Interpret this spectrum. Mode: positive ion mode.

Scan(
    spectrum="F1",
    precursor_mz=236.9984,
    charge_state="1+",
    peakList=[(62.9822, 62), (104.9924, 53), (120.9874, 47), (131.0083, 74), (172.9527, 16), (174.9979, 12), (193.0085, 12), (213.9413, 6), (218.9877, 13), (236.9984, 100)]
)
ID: Neutral losses: H2O to 218.9877, CO2 to 193.0085. Formula: undetermined. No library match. tR 0.3 min.

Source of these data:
Mass spectrometer: Q Exactive
Preparation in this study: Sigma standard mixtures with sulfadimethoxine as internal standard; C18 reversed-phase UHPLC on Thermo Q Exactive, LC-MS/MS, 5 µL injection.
Material: Sigma chemical standard mixture
Method: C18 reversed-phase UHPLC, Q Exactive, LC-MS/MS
Run type: standard
Data set: ONR - Primary - Standards
